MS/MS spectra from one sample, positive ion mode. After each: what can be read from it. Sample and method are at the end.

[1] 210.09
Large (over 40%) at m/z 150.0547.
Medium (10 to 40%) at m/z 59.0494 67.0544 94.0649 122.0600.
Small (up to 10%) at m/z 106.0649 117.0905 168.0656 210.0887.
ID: Low-mass fragments fit 122.0600 C7H8NO+, 94.0649 C6H8N+, 67.0544 C5H7+, 59.0494 C3H7O+. Elutes at 8.9 min.

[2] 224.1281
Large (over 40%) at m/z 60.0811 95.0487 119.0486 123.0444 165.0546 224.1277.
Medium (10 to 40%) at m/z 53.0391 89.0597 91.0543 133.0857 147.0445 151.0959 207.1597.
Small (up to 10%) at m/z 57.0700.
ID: Low-mass fragments fit 123.0444 C7H7O2+, 91.0543 C7H7+, 89.0597 C4H9O2+, 60.0811 C3H10N+, 57.0700 C4H9+, 53.0391 C4H5+. Commonly read as 91.0543 (benzyl or tropylium), 89.0597 (polyethylene glycol unit), though other structures fit. Elutes at 9.4 min.

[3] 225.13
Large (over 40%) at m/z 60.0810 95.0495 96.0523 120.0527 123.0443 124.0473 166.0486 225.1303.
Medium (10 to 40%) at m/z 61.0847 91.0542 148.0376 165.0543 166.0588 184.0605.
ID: Low-mass fragments fit 95.0495 C6H7O+, 91.0542 C7H7+. Commonly read as 91.0542 (benzyl or tropylium), though other structures fit. Elutes at 9.1 min.

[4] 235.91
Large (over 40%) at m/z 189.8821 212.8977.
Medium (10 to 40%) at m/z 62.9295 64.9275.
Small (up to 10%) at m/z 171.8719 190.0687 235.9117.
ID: Likely inorganic or metal-containing ion. (p = 0.80). Elutes at 9.0 min.

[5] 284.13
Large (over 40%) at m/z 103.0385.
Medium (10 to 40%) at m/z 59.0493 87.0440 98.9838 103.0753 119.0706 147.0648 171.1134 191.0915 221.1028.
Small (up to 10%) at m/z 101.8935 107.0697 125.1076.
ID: Low-mass fragments fit 119.0706 C5H11O3+, 107.0697 C4H11O3+, 103.0753 C5H11O2+, 103.0385 C4H7O3+, 87.0440 C4H7O2+, 59.0493 C3H7O+. Elutes at 9.3 min.

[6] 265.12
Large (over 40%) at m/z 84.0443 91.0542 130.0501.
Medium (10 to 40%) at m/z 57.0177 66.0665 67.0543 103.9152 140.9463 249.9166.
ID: Low-mass fragments fit 130.0501 C5H8NO3+, 91.0542 C7H7+, 84.0443 C4H6NO+, 67.0543 C5H7+. Commonly read as 91.0542 (benzyl or tropylium), 84.0443 (glutamate or glutamine fragment), though other structures fit. Elutes at 9.4 min.

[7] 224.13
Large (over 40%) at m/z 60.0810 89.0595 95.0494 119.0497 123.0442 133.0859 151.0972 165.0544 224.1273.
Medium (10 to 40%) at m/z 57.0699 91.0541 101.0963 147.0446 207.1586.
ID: Low-mass fragments fit 133.0859 C6H13O3+, 123.0442 C7H7O2+, 101.0963 C6H13O+, 95.0494 C6H7O+, 89.0595 C4H9O2+, 60.0810 C3H10N+, 57.0699 C4H9+. Commonly read as 133.0859 (polyethylene glycol unit), 89.0595 (polyethylene glycol unit), though other structures fit. Elutes at 8.9 min.

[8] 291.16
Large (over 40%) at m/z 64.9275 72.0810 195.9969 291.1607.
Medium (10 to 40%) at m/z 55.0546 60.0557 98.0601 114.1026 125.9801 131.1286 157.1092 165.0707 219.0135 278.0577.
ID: Low-mass fragments fit 131.1286 C5H15N4+, 114.1026 C5H12N3+, 98.0601 C5H8NO+, 72.0810 C4H10N+, 55.0546 C4H7+. Elutes at 9.2 min.

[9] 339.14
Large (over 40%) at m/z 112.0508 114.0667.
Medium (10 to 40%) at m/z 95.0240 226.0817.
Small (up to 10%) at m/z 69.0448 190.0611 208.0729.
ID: Low-mass fragments fit 112.0508 C4H6N3O+, 95.0240 C4H3N2O+. Elutes at 9.0 min.

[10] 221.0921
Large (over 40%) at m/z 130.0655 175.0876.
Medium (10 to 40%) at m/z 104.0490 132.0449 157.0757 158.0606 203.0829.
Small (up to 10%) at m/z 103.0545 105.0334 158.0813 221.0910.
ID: Low-mass fragments fit 157.0757 C10H9N2+, 130.0655 C9H8N+, 104.0490 C7H6N+, 103.0545 C8H7+. Commonly read as 130.0655 (indole methylene), though other structures fit. Elutes at 9.3 min.

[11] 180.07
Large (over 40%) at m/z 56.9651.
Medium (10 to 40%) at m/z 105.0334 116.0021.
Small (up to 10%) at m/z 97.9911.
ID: Likely calcium adduct ion: CaC8H14NO+. (p = 0.64). Elutes at 9.3 min.

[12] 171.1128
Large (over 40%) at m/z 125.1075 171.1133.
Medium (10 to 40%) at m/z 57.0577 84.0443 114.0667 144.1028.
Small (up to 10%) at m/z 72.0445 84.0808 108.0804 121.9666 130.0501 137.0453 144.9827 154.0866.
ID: Low-mass fragments fit 125.1075 C7H13N2+, 108.0804 C7H10N+, 84.0808 C5H10N+, 84.0443 C4H6NO+, 72.0445 C3H6NO+. Elutes at 9.4 min.

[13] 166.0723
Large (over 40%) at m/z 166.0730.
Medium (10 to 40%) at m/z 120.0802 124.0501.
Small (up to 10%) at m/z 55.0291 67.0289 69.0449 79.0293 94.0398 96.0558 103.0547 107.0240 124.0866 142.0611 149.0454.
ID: Low-mass fragments fit 124.0501 C5H6N3O+, 96.0558 C4H6N3+, 94.0398 C4H4N3+, 79.0293 C4H3N2+, 69.0449 C3H5N2+, 67.0289 C3H3N2+, 55.0291 C2H3N2+. Elutes at 9.0 min.

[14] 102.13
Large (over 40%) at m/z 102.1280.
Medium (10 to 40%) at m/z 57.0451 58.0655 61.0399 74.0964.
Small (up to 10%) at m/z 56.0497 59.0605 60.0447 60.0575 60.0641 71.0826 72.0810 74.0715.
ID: Low-mass fragments fit 58.0655 C3H8N+. Elutes at 9.4 min.

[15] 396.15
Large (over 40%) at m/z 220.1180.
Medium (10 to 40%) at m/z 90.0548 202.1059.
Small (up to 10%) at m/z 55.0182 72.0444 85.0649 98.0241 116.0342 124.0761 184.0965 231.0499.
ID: Low-mass fragments fit 124.0761 C7H10NO+, 116.0342 C4H6NO3+, 90.0548 C3H8NO2+. Elutes at 9.3 min.

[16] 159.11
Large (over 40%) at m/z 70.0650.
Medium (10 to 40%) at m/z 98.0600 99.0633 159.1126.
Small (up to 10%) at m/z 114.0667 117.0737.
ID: Unknown. Elutes at 9.2 min.

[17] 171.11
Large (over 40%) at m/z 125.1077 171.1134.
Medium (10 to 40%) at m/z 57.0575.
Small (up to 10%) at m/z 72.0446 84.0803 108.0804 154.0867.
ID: Not annotated. Elutes at 9.1 min.

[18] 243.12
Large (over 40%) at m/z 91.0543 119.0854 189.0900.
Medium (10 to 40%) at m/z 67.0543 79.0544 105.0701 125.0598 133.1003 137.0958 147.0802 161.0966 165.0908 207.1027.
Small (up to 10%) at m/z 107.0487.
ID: Low-mass fragments fit 119.0854 C9H11+, 105.0701 C8H9+, 91.0543 C7H7+, 79.0544 C6H7+, 67.0543 C5H7+. Commonly read as 91.0543 (benzyl or tropylium), though other structures fit. Elutes at 9.2 min.

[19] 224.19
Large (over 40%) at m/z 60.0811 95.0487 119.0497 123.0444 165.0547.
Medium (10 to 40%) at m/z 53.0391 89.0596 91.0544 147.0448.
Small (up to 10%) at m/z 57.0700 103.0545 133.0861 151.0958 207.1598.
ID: Low-mass fragments fit 60.0811 C3H10N+. Elutes at 9.4 min.

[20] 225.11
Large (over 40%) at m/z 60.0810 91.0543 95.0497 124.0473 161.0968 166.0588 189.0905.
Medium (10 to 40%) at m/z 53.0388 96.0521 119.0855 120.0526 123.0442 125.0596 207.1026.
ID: Low-mass fragments fit 60.0810 C3H10N+, 53.0388 C4H5+. Elutes at 9.4 min.

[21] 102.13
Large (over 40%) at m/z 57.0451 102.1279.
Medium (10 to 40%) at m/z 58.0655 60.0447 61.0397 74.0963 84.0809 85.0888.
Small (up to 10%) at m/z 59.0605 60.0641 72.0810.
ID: Low-mass fragments fit 58.0655 C3H8N+. Elutes at 9.0 min.

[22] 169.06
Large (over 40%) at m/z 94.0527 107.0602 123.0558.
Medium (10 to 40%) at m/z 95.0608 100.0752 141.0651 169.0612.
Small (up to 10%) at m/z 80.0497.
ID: Low-mass fragments fit 123.0558 C6H7N2O+, 107.0602 C6H7N2+, 95.0608 C5H7N2+, 80.0497 C5H6N+. Elutes at 9.2 min.

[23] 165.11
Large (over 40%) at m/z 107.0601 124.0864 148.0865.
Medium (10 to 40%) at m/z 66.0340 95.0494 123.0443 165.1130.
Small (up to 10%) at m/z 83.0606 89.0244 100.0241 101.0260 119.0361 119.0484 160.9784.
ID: Low-mass fragments fit 83.0606 C4H7N2+. Elutes at 9.2 min.

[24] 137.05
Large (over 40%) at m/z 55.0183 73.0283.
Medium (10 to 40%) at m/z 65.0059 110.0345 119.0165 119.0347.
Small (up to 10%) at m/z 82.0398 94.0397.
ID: Unknown. Elutes at 9.3 min.

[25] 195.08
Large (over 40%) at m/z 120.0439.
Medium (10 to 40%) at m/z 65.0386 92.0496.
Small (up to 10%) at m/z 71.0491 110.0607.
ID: Low-mass fragments fit 71.0491 C4H7O+, 65.0386 C5H5+. Elutes at 9.2 min.

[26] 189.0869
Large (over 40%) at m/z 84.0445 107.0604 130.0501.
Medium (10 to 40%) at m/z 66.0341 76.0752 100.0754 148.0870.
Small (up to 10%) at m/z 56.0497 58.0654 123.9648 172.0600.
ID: Low-mass fragments fit 130.0501 C5H8NO3+, 100.0754 C5H10NO+, 84.0445 C4H6NO+, 76.0752 C3H10NO+, 66.0341 C4H4N+. Commonly read as 84.0445 (glutamate or glutamine fragment), though other structures fit. Elutes at 9.4 min.

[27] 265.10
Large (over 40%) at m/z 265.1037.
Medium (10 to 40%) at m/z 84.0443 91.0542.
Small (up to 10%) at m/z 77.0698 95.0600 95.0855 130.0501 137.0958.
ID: Low-mass fragments fit 137.0958 C9H13O+, 95.0855 C7H11+, 95.0600 C5H7N2+, 91.0542 C7H7+, 84.0443 C4H6NO+. Commonly read as 91.0542 (benzyl or tropylium), 84.0443 (glutamate or glutamine fragment), though other structures fit. Elutes at 9.4 min.

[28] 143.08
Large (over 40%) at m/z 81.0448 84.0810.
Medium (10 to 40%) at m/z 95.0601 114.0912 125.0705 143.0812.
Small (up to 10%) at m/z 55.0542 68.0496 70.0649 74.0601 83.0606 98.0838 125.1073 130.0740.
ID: Low-mass fragments fit 95.0601 C5H7N2+, 84.0810 C5H10N+, 81.0448 C4H5N2+, 74.0601 C3H8NO+, 70.0649 C4H8N+. Commonly read as 84.0810 (lysine or pipecolate immonium), though other structures fit. Elutes at 9.1 min.

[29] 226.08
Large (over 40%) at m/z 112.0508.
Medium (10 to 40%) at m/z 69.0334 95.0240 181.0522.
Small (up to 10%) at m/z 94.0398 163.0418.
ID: Low-mass fragments fit 112.0508 C4H6N3O+, 69.0334 C4H5O+. Elutes at 9.1 min.

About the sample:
Sample origin: Homo sapiens
MS platform: Q Exactive
Material: urine
Smoking: NonSmoker
Extract: chloroform/methanol/water (1:3:1)
Clinical group: resistant hypertension patients
Method: pHILIC, Q Exactive, positive mode MS/MS
Study: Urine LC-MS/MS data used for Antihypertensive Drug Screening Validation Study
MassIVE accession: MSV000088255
